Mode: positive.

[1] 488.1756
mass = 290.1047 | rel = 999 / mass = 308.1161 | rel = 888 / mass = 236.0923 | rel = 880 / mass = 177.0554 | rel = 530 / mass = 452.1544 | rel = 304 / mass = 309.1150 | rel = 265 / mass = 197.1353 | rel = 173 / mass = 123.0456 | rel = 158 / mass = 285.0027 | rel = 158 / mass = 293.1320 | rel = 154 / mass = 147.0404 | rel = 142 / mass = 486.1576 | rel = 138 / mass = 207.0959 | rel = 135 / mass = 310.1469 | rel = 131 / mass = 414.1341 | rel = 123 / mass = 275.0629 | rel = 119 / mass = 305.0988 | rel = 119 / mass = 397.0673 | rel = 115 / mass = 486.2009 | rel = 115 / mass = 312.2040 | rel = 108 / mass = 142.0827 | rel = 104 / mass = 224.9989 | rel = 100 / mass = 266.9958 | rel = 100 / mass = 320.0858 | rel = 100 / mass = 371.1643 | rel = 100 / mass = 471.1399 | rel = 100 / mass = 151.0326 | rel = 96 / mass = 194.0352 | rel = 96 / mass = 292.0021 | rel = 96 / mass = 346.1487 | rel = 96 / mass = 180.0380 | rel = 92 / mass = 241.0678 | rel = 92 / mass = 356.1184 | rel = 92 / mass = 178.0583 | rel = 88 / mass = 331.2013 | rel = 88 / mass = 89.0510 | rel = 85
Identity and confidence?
Best ion formula, uncertain: C21H30NO12+. This scan alone may not settle the call. tR 1.4 min.
Fragment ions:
177.0554 C10H9O3+
236.0923 C12H14NO4+
241.0678 C11H13O6+
266.9958 C7H7O11+
290.1047 C8H20NO10+
305.0988 C16H17O6+
309.1150 C12H21O9+
310.1469 C12H24NO8+
346.1487 C15H24NO8+
356.1184 C12H22NO11+
414.1341 C18H24NO10+
452.1544 C21H26NO10+

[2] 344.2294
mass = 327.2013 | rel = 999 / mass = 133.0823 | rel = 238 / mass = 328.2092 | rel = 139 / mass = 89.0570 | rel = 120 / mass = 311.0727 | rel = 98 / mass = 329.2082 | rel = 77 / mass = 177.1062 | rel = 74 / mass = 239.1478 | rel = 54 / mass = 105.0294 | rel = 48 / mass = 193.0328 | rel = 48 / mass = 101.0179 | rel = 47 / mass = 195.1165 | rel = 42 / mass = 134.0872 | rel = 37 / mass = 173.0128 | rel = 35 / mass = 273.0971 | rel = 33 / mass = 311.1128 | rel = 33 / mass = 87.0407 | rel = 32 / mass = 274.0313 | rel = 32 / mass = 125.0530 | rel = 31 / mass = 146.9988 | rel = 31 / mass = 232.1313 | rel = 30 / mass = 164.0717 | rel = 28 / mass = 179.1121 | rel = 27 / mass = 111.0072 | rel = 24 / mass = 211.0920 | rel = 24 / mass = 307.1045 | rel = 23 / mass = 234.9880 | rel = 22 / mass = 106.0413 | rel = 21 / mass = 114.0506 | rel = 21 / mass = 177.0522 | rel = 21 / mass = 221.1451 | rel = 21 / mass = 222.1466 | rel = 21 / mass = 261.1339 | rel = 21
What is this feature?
[M+NH4]+ of C14H30O8, probably heptaethylene glycol, OCCOCCOCCOCCOCCOCCOCCO. Class: Organooxygen compounds. This scan alone may not settle the call. tR 1.6 min.
Fragment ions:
239.1478 C10H23O6+
327.2013 C14H31O8+
Structure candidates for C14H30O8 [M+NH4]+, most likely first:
heptaethylene glycol, OCCOCCOCCOCCOCCOCCOCCO 0.89
something else 0.11

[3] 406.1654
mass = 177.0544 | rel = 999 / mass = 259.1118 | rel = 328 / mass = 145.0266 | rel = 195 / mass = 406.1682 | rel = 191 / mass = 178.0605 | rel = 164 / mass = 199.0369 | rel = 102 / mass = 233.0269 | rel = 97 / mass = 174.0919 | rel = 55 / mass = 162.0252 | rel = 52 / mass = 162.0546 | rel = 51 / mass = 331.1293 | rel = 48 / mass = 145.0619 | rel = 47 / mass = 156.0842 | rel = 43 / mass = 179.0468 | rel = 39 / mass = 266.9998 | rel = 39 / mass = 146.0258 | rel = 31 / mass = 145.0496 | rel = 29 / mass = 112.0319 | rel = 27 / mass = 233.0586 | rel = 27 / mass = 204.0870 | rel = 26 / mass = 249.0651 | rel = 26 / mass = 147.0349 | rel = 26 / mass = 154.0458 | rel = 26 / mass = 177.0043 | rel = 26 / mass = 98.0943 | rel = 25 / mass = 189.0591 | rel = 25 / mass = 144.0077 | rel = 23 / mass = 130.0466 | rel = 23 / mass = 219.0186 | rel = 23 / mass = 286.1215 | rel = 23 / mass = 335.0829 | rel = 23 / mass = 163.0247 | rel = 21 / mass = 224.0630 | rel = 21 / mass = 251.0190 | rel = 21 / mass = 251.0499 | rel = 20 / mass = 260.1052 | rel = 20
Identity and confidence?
The ion is C24H24NO5+. This scan alone may not settle the call. tR 1.5 min.
Fragment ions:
145.0266 C9H5O2+
162.0546 C9H8NO2+
174.0919 C11H12NO+
177.0544 C10H9O3+
199.0369 C12H7O3+
259.1118 C19H15O+
331.1293 C22H19O3+
406.1682 precursor

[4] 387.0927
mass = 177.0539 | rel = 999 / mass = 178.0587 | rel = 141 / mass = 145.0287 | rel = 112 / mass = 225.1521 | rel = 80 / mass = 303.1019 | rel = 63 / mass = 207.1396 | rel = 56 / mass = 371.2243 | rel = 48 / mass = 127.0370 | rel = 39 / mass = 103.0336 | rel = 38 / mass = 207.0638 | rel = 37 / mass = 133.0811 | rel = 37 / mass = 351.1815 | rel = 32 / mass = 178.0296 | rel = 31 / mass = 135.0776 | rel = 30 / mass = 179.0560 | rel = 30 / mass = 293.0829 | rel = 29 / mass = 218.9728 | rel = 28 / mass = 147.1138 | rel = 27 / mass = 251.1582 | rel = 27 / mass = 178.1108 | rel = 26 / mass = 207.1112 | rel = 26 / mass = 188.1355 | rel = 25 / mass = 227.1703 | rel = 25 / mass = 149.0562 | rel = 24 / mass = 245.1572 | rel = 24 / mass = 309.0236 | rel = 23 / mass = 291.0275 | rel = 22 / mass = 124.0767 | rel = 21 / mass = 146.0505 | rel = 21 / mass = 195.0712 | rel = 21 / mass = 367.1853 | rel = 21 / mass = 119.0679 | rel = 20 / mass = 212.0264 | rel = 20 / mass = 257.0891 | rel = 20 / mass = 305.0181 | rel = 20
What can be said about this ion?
Likely formula C16H18O11 ([M+H]+, ion C16H19O11+). This scan alone may not settle the call. tR 1.7 min.
Fragment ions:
145.0287 C9H5O2+
177.0539 C10H9O3+
Structure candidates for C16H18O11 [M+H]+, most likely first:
O-Feruloylgalactaric acid, COc1cc(C=CC(=O)OC(C(=O)O)C(O)C(O)C(O)C(=O)O)ccc1O 0.26
something else 0.74

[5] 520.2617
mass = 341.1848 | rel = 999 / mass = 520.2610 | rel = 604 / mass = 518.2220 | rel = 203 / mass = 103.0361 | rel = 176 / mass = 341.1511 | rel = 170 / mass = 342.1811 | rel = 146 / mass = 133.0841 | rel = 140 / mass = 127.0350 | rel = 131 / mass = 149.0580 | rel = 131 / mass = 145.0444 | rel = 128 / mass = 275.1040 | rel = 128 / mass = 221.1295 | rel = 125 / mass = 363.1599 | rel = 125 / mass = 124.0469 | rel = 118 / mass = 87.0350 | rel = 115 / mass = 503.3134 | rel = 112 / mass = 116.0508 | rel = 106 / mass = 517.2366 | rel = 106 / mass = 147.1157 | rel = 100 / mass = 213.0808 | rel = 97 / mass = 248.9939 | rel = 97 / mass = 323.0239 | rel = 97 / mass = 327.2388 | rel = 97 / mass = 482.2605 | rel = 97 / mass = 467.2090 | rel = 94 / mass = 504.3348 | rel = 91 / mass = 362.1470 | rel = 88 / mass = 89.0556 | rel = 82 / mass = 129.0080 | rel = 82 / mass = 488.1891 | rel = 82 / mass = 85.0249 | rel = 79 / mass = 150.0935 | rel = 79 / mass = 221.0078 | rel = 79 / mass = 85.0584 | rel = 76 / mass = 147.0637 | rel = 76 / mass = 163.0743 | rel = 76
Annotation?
Best ion formula, uncertain: C20H42NO14+. This scan alone may not settle the call. tR 1.6 min.

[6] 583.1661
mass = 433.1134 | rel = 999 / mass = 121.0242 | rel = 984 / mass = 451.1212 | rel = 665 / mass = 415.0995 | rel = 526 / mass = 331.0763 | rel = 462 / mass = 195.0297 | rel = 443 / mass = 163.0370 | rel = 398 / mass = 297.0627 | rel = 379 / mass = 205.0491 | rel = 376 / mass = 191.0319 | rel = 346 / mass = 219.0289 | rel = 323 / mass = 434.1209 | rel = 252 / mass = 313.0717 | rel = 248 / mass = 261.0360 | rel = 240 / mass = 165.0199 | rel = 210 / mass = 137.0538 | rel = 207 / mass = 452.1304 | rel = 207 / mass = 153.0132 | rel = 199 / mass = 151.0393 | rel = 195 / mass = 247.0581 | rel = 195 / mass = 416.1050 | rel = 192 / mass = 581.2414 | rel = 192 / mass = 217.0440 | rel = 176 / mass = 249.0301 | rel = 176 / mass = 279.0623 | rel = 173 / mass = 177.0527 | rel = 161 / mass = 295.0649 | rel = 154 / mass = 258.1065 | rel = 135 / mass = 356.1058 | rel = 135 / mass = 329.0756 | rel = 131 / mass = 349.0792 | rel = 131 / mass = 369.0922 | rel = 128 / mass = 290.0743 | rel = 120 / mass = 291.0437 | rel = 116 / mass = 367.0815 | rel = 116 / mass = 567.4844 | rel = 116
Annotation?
Best ion formula, uncertain: C26H31O15+. tR 1.8 min.
Fragment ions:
151.0393 C8H7O3+
163.0370 C9H7O3+
177.0527 C10H9O3+
191.0319 C10H7O4+
195.0297 C9H7O5+
205.0491 C11H9O4+
219.0289 C11H7O5+
247.0581 C13H11O5+
261.0360 C13H9O6+
279.0623 C17H11O4+
295.0649 C10H15O10+
313.0717 C17H13O6+
369.0922 C20H17O7+
415.0995 C21H19O9+
451.1212 C21H23O11+

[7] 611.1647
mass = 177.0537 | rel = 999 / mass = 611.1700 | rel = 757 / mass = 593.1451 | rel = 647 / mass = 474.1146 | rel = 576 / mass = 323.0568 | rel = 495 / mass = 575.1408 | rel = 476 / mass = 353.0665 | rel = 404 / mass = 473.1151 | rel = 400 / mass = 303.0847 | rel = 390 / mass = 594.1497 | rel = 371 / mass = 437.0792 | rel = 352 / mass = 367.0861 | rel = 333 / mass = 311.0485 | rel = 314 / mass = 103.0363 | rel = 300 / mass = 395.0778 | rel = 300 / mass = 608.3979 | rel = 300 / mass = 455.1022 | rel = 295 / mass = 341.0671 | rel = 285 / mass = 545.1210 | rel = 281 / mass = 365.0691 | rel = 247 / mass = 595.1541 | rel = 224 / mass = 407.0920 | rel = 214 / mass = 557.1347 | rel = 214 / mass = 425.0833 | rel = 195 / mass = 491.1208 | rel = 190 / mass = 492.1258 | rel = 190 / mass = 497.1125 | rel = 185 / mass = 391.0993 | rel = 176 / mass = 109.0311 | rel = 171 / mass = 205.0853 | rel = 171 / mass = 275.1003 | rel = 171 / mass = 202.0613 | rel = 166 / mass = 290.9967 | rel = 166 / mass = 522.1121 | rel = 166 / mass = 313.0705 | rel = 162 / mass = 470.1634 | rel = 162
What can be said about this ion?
Mass differences fit 2 H2O to 575.1408, 3 H2O to 557.1347. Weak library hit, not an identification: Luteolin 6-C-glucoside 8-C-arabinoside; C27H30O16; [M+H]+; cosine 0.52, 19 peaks. tR 1.7 min.

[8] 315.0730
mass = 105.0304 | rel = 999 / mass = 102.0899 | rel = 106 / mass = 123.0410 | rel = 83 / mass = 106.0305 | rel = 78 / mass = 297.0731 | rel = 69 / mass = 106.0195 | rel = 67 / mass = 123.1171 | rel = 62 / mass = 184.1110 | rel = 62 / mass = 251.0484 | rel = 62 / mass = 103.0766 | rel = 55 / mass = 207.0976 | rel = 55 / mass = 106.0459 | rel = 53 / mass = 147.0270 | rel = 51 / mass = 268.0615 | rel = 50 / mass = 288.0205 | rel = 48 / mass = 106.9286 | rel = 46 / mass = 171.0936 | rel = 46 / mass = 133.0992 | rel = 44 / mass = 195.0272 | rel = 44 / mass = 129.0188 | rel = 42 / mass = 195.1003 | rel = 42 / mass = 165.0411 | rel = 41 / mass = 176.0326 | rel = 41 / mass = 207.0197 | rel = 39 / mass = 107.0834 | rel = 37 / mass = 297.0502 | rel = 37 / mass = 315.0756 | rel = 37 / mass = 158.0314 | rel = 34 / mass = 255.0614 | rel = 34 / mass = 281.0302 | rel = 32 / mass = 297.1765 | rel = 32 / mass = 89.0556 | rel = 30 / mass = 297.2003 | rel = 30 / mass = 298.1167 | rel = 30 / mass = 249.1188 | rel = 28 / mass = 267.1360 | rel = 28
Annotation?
The ion is C13H15O9+. This scan alone may not settle the call. Some main peaks are unassigned, so the spectrum may be mixed. tR 1.6 min.

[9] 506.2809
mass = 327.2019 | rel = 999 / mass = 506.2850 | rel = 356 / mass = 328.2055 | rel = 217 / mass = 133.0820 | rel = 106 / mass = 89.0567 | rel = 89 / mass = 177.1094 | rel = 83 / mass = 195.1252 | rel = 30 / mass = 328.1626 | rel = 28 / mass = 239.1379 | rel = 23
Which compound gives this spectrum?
Likely formula C20H40O13 ([M+NH4]+, ion C20H44NO13+). Class: Organooxygen compounds. This scan alone may not settle the call. tR 1.5 min.
Fragment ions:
327.2019 C14H31O8+
Structure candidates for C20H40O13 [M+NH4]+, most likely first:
OCCOCCOCCOCCOCCOCCOCCOC1OC(CO)C(O)C(O)C1O (in silico) 0.16
something else 0.84

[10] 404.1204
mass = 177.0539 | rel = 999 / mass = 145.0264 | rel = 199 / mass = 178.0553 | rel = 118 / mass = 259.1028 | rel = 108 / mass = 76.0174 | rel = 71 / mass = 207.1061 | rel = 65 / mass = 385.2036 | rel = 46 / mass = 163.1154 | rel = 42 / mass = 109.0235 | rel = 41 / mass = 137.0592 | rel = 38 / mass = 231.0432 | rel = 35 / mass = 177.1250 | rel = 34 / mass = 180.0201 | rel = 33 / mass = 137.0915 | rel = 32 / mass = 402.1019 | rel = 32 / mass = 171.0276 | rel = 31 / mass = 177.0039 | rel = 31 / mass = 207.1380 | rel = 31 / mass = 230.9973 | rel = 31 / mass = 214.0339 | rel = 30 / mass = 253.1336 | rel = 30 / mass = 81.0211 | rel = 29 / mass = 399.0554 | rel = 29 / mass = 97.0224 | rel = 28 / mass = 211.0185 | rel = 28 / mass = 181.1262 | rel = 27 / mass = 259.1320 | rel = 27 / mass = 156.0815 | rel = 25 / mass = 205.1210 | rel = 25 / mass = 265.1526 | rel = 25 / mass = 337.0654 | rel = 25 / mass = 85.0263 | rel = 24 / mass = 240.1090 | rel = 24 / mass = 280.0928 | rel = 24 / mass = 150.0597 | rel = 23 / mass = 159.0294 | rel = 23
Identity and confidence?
Best ion formula, uncertain: C16H22NO11+. Another ion of the same compound would help confirm this. tR 1.4 min.
Fragment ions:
145.0264 C9H5O2+
177.0539 C10H9O3+

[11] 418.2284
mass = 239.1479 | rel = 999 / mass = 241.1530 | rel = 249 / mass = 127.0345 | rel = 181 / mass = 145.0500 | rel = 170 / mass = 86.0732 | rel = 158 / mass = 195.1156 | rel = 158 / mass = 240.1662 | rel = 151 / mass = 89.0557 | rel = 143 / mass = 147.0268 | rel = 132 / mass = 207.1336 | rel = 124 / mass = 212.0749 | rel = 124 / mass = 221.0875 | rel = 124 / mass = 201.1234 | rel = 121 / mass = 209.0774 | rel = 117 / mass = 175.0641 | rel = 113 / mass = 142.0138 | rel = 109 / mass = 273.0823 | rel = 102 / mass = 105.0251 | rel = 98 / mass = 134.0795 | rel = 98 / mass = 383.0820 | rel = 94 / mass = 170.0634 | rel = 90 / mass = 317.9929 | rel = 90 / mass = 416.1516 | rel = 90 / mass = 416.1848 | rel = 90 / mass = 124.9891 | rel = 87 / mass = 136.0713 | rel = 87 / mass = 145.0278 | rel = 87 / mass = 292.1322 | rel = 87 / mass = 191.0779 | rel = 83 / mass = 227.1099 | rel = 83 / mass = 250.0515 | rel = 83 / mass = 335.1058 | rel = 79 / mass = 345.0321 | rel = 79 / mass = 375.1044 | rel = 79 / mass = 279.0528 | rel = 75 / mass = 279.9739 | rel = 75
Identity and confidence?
Likely formula C16H32O11 ([M+NH4]+, ion C16H36NO11+). Class: Organooxygen compounds. This scan alone may not settle the call. tR 1.4 min.
Fragment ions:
145.0278 C9H5O2+
145.0500 C6H9O4+
147.0268 C5H7O5+
195.1156 C15H15+
212.0749 C6H14NO7+
227.1099 C8H19O7+
239.1479 C10H23O6+
273.0823 C8H17O10+
Structure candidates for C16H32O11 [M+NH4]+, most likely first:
OCCOCCOCCOCCOCCOC1OC(CO)C(O)C(O)C1O (in silico) 0.18
something else 0.82

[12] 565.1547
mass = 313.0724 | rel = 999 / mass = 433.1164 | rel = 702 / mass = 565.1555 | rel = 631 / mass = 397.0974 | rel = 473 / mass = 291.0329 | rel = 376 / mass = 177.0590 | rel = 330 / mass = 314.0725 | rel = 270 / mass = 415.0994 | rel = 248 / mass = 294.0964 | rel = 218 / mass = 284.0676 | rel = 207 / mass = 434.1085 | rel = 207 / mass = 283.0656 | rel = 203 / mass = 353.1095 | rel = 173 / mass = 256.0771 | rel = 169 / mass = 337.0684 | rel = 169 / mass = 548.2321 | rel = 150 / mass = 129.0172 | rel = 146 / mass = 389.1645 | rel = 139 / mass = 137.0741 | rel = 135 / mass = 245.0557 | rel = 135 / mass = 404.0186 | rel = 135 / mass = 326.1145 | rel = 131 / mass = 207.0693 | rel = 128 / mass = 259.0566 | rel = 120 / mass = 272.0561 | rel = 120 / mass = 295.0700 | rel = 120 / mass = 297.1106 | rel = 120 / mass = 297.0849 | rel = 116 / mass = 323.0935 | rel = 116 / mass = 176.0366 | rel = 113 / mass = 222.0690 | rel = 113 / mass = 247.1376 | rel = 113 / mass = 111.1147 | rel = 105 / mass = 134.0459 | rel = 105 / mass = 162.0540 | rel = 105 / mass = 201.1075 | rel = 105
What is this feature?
The ion is C26H29O14+. tR 1.8 min.

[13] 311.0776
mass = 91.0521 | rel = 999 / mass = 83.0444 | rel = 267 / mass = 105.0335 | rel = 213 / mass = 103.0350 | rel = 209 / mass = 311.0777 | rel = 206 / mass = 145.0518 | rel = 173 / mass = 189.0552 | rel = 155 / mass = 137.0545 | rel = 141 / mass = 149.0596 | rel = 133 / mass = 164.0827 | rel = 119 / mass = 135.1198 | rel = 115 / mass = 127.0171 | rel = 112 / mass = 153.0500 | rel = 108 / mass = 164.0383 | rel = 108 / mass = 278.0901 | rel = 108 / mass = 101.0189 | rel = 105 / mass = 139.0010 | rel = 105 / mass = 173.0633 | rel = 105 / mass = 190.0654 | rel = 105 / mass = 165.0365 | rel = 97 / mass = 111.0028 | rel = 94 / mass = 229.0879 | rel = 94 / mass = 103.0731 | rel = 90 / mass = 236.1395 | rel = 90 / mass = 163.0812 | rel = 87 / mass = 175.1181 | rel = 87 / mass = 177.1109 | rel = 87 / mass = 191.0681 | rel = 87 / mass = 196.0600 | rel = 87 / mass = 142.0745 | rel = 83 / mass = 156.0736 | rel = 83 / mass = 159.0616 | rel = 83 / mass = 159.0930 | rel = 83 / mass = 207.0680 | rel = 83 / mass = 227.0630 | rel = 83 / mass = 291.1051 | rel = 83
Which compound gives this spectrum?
Best ion formula, uncertain: C14H15O8+. This scan alone may not settle the call. Some main peaks are unassigned, so the spectrum may be mixed. tR 1.4 min.

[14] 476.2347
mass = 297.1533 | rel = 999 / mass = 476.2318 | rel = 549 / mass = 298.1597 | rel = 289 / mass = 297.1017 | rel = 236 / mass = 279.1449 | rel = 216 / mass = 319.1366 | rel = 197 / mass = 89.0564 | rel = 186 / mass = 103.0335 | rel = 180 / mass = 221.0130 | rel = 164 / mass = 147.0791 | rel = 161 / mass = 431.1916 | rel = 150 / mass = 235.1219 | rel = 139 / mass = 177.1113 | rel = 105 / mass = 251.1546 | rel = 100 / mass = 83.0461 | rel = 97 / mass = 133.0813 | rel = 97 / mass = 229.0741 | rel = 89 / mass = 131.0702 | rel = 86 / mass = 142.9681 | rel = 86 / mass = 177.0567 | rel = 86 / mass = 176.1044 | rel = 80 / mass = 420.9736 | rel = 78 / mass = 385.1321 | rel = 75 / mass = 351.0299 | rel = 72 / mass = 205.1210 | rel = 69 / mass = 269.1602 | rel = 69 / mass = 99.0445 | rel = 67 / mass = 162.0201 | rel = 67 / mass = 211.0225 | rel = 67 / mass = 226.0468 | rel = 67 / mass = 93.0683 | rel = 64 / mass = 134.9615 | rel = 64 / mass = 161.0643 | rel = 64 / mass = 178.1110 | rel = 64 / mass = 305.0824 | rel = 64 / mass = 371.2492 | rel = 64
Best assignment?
Best ion formula, uncertain: C18H38NO13+. This scan alone may not settle the call. tR 1.4 min.
Fragment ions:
93.0683 C7H9+
99.0445 C5H7O2+
131.0702 C6H11O3+
147.0791 C10H11O+
177.1113 C8H17O4+
205.1210 C13H17O2+
211.0225 C9H7O6+
221.0130 C3H9O11+
269.1602 C11H25O7+
297.1533 C12H25O8+
476.2318 precursor

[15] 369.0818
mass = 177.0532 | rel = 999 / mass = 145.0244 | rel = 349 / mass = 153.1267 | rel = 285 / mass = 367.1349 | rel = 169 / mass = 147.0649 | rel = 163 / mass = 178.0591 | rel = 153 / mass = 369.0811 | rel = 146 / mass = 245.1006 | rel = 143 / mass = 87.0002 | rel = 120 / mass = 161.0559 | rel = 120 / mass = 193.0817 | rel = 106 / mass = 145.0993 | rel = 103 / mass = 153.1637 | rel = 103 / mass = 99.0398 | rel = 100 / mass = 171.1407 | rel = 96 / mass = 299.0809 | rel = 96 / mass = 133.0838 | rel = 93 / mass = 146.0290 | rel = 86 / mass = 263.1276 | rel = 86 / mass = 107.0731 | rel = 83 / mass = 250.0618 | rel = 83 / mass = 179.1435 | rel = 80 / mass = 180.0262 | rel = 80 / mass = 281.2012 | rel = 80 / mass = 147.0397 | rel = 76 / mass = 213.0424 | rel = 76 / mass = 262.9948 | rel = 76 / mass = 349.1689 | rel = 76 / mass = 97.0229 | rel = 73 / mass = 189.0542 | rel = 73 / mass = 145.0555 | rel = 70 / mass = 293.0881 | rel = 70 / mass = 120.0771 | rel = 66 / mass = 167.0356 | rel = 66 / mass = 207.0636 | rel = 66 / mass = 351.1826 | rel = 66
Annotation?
Best ion formula, uncertain: C16H17O10+. This scan alone may not settle the call. tR 1.6 min.

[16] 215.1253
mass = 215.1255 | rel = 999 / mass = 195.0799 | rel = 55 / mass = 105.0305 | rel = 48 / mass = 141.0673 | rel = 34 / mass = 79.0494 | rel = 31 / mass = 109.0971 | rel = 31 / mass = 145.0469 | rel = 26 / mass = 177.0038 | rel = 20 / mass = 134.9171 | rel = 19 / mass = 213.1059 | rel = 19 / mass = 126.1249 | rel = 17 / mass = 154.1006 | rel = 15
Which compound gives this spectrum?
The ion is C9H20NaO4+. Another ion of the same compound would help confirm this. tR 1.6 min.

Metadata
Source: Citrus sinensis
MS platform: maXis 4G
Study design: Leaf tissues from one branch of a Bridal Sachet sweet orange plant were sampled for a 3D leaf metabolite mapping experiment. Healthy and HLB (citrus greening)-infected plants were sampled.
Extract: ethanol (100%)
Material: leaf
Title: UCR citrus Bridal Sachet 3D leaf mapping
